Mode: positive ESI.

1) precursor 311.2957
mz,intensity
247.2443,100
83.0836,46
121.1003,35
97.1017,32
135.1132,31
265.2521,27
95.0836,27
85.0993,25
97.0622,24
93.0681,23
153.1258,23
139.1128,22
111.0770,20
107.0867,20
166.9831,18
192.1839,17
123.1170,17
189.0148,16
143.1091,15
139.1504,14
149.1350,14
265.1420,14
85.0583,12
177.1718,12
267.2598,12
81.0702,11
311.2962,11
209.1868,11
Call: Main product ions: 265.2521 C18H33O+, 123.1170 C9H15+, 121.1003 C9H13+, 97.1017 C7H13+, 81.0702 C6H9+. Best ion formula, uncertain: C20H39O2+. Much of the strong signal is not assigned to this ion. Eluted at 432 s.

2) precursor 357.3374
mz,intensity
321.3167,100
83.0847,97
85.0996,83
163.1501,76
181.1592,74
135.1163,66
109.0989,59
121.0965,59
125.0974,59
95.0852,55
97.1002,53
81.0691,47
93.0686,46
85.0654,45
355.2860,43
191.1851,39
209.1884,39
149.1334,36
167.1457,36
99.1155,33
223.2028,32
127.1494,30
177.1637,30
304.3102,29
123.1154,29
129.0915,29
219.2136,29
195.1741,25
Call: Losses from the precursor: 2 H2O to 321.3167. Composition C22H45O3+; not identified further. A better scan would help confirm this. Eluted at 430 s.

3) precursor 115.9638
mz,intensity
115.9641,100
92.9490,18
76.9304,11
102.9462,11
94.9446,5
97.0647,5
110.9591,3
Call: Likely inorganic or metal-containing ion. (p = 0.80). Eluted at 436 s.

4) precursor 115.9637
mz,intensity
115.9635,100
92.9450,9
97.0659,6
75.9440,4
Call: Likely inorganic or metal-containing ion. A better scan would help confirm this. (p = 0.78). Eluted at 435 s.

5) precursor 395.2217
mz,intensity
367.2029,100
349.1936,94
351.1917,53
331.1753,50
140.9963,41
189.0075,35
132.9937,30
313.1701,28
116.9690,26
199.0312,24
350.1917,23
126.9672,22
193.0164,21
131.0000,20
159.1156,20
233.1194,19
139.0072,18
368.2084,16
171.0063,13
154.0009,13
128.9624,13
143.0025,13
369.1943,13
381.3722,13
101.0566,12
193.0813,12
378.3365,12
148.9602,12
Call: No formula scored well. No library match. Eluted at 428 s.

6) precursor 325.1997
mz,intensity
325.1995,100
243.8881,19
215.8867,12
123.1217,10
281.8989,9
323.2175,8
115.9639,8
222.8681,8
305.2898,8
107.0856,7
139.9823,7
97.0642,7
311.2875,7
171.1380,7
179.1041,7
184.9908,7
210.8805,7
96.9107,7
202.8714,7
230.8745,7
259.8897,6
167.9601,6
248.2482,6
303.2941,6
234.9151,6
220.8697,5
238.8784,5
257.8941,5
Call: By mass alone: 171.1380 C10H19O2+, 107.0856 C8H11+. No formula scored well. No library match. Eluted at 434 s.

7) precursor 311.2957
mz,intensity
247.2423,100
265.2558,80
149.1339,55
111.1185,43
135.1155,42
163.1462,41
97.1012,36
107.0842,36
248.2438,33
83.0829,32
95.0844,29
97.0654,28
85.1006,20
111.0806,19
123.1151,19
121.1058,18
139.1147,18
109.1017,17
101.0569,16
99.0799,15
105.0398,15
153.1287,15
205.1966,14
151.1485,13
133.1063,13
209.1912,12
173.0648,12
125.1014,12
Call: Assigned ions: 247.2423 C18H31+, 97.1012 C7H13+, 97.0654 C6H9O+. Likely the lipid FA 18:1 ethyl ester (C20H38O2, [M+H]+). Eluted at 433 s.

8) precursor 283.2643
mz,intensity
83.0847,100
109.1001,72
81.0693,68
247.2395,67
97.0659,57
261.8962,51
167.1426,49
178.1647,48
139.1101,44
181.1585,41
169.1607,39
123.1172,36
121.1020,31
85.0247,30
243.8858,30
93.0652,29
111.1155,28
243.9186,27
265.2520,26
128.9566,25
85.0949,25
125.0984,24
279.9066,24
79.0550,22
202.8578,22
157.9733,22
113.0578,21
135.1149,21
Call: Assigned ions: 181.1585 C12H21O+, 167.1426 C11H19O+, 123.1172 C9H15+, 121.1020 C9H13+, 83.0847 C6H11+, 81.0693 C6H9+. Best ion formula, uncertain: C18H35O2+. Eluted at 436 s.

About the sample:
Source: Homo sapiens
Mass spectrometer: maXis
Study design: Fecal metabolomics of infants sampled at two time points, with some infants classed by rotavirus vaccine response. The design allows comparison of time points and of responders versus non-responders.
Recent antibiotic use: <1 week
Extract: ethanol extraction
Material: stool
Study: CMI - UVA Fecal Metabolomics 10.11.2018
MassIVE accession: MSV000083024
